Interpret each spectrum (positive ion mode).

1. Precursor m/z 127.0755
55.0548 25 C4H7+ (loss of C3H4O2)
57.0340 46 C3H5O+ (loss of C4H6O)
57.0705 38 C4H9+ (loss of C3H2O2)
67.0546 83 C5H7+ (loss of C2H4O2)
69.0702 30 C5H9+ (loss of C2H2O2)
69.9927 54
71.0496 25 C4H7O+ (loss of C3H4O)
79.0546 21 C6H7+ (loss of CH4O2)
81.0338 12 C5H5O+ (loss of C2H6O)
81.0701 100 C6H9+ (loss of CH2O2)
83.0492 41 C5H7O+ (loss of C2H4O)
83.0857 24 C6H11+ (loss of CO2)
85.0650 53 C5H9O+ (loss of C2H2O)
99.0440 19 C5H7O2+ (loss of C2H4)
109.0648 35 C7H9O+ (loss of H2O)
109.1014 93
125.0712 12
127.0753 41
Interpretation: Likely formula C7H10O2 ([M+H]+, ion C7H11O2+). tR 0.3 min.

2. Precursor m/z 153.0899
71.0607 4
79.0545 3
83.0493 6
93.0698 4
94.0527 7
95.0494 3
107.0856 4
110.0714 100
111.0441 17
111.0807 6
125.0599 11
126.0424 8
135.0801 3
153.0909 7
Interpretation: Likely formula C9H12O2 ([M+H]+, ion C9H13O2+). tR 0.3 min.

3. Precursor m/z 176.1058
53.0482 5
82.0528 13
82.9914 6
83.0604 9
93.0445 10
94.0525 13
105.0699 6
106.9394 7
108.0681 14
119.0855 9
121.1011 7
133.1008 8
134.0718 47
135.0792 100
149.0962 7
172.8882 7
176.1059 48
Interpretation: Best ion formula, uncertain: C11H14NO+. This spectrum alone may not be enough to confirm it. tR 0.3 min.

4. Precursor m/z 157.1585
55.0548 75 C4H7+ (loss of C6H14O)
57.0340 6 C3H5O+ (loss of C7H16)
57.0704 27 C4H9+ (loss of C6H12O)
67.0544 6 C5H7+ (loss of C5H14O)
69.0702 100 C5H9+ (loss of C5H12O)
71.0494 8 C4H7O+ (loss of C6H14)
79.0547 9
81.0700 20 C6H9+ (loss of C4H12O)
83.0494 23
83.0858 93 C6H11+ (loss of C4H10O)
93.0699 43
95.0857 27 C7H11+ (loss of C3H10O)
97.0650 46
97.1012 62 C7H13+ (loss of C3H8O)
111.0803 30
121.1012 18
139.0756 25
139.1116 28
Interpretation: Likely formula C10H20O ([M+H]+, ion C10H21O+). tR 0.3 min.

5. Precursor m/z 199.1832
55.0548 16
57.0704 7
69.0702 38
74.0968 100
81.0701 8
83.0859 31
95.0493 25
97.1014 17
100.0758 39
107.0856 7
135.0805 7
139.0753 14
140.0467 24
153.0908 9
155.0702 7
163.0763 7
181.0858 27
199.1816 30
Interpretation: Formula: undetermined. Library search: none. tR 0.3 min.

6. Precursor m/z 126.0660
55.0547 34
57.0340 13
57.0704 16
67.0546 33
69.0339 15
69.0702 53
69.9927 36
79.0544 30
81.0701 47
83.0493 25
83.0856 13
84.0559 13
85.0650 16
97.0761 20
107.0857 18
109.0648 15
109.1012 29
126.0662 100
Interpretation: Composition C5H8N3O+; not identified further. A better scan would help confirm this. tR 0.5 min.

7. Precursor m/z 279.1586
57.0704 17 C4H9+
71.0859 6 C5H11+
79.0548 4
81.0702 6 C6H9+ (loss of C10H14O4)
93.0701 7 C7H9+ (loss of C9H14O4)
95.0855 15 C7H11+ (loss of C9H12O4)
107.0855 5 C8H11+ (loss of C8H12O4)
109.1012 6 C8H13+ (loss of C8H10O4)
123.1171 6 C9H15+ (loss of C7H8O4)
149.0234 100 C8H5O3+ (loss of C8H18O)
204.0056 5
Interpretation: Likely formula C16H22O4 ([M+H]+, ion C16H23O4+). Likely class: Benzene and substituted derivatives. tR 0.5 min.
Ranked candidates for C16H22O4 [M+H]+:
- Dibutyl phthalate, CCCCOC(=O)c1ccccc1C(=O)OCCCC 0.30
- Diisobutyl phthalate, CC(C)COC(=O)c1ccccc1C(=O)OCC(C)C 0.08
- none of these 0.62

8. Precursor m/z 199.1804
55.0548 17 C4H7+ (loss of C7H16N2O)
57.0704 17 C4H9+ (loss of C7H14N2O)
69.0703 41 C5H9+ (loss of C6H14N2O)
74.0967 100 C4H12N+ (loss of C7H11NO)
81.0701 15 C6H9+ (loss of C5H14N2O)
83.0857 30 C6H11+ (loss of C5H12N2O)
93.0700 15 C7H9+ (loss of C4H14N2O)
95.0491 19 C6H7O+ (loss of C5H16N2)
97.1010 17 C7H13+ (loss of C4H10N2O)
100.0758 37 C5H10NO+ (loss of C6H13N)
107.0855 7 C8H11+ (loss of C3H12N2O)
111.1165 15 C8H15+ (loss of C3H8N2O)
121.1014 7
135.0804 6
140.0469 36
153.0908 8
181.0864 24
199.1809 37 C11H23N2O+ precursor
Interpretation: Likely formula C11H22N2O ([M+H]+, ion C11H23N2O+). tR 0.5 min.

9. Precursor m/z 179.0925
55.0184 10 C3H3O+ (loss of C5H8N4)
67.0545 3
81.0701 5 C6H9+ (loss of C2H2N4O)
91.0543 5
95.0604 27 C5H7N2+ (loss of C3H4N2O)
95.0857 3
105.0700 10
109.1015 5
119.0490 16
119.0858 4
133.0651 3
133.1011 5
137.0600 5
137.0823 100 C6H9N4+ (loss of C2H2O)
147.0439 36
151.0756 3
161.0604 11
179.0929 20 C8H11N4O+ precursor
Interpretation: Likely formula C8H10N4O ([M+H]+, ion C8H11N4O+). A better scan would help confirm this. tR 0.5 min.

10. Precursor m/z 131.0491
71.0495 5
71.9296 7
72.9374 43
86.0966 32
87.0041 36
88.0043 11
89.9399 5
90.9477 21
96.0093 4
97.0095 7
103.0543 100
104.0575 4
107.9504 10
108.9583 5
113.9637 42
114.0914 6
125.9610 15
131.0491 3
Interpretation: Mass differences fit CO to 103.0543. Fragments with one fitting formula: 103.0543 C8H7+. Formula: undetermined. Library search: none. tR 0.5 min.

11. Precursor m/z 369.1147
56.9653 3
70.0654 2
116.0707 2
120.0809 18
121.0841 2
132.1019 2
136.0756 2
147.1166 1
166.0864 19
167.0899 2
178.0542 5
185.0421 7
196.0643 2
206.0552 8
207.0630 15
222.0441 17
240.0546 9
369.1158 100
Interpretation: Mass differences fit C6H10O5 to 207.0630. Fragments with one fitting formula: 147.1166 C11H15+, 120.0809 C8H10N+, 116.0707 C5H10NO2+, 70.0654 C4H8N+. Often a marker: 120.0809 (phenylalanine immonium); isomers are possible. Tentative formulas, best first: C13H25N2O6S2+ 0.42. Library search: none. tR 0.6 min.

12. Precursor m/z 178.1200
55.0184 2
58.0656 19 C3H8N+ (loss of C8H8O)
59.0735 2
81.0701 2 C6H9+ (loss of C5H7NO)
91.0543 13 C7H7+ (loss of C4H9NO)
95.0856 2 C7H11+ (loss of C4H5NO)
97.0649 25 C6H9O+ (loss of C5H7N)
98.0682 3
114.0915 13 C6H12NO+ (loss of C5H4)
119.0492 48 C8H7O+ (loss of C3H9N)
123.0804 2 C8H11O+ (loss of C3H5N)
128.9506 2
131.9743 2
141.0910 17
142.0945 3
147.0439 2
178.1228 100 C11H16NO+ precursor
Interpretation: Likely formula C11H15NO ([M+H]+, ion C11H16NO+). tR 0.6 min.

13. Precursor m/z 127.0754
55.0184 5 C3H3O+ (loss of C4H8O)
55.0548 6 C4H7+ (loss of C3H4O2)
56.9653 8
57.0340 9 C3H5O+ (loss of C4H6O)
67.0546 9 C5H7+ (loss of C2H4O2)
71.0495 12 C4H7O+ (loss of C3H4O)
79.0545 19 C6H7+ (loss of CH4O2)
81.0337 47 C5H5O+ (loss of C2H6O)
81.0701 93 C6H9+ (loss of CH2O2)
83.0493 75 C5H7O+ (loss of C2H4O)
84.9599 29
85.0286 69 C4H5O2+ (loss of C3H6)
85.0649 26 C5H9O+ (loss of C2H2O)
99.0805 26 C6H11O+ (loss of CO)
102.9703 7
109.0285 100
109.0649 30 C7H9O+ (loss of H2O)
127.0754 47 C7H11O2+ precursor
Interpretation: Likely formula C7H10O2 ([M+H]+, ion C7H11O2+). tR 0.6 min.
Ranked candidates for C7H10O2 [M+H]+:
- 2-oxohept-3-enal, CCCC=CC(=O)C=O 0.04
- 5-propylfuran-3-one, CCCC1=CC(=O)CO1 0.04
- 2-propylbut-2-enedial, CCCC(C=O)=CC=O 0.04
- 4-oxohept-2-enal, CCCC(=O)C=CC=O 0.04
- none of these 0.84

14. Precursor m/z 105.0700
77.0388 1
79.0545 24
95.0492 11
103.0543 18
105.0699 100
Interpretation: Composition C8H9+; not identified further. Possibly formed in the source. tR 0.6 min.

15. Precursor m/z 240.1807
70.0655 5
81.0702 5 C6H9+ (loss of C4H17NO5)
84.0809 6
86.0966 6
89.0598 100 C4H9O2+ (loss of C6H17NO3)
90.0632 5
95.0492 5 C6H7O+ (loss of C4H19NO4)
99.0440 7 C5H7O2+ (loss of C5H19NO3)
107.0704 4 C4H11O3+ (loss of C6H15NO2)
120.0810 7
128.0318 12
129.1021 5
133.0861 47
151.0968 5 C6H15O4+ (loss of C4H11NO)
177.1127 5 C8H17O4+ (loss of C2H9NO)
179.0685 4
195.1228 46 C8H19O5+ (loss of C2H7N)
223.1332 4
Interpretation: Likely formula C10H22O5 ([M+NH4]+, ion C10H26NO5+). tR 0.7 min.
Ranked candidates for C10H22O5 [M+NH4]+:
- 3,6,9,12-Tetraoxatetradecan-1-ol, CCOCCOCCOCCOCCO 0.32
- none of these 0.68

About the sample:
Organism or sample type: Homo sapiens
Acquired on: Q Exactive
Run details: method: C18 positive ESI, Q Exactive; extract: ethanol-water (9:1); material: vagina; clinical group: healthy
Data set: Amerindians UrbanizationGradient
Keywords: feces, urine, skin, urban
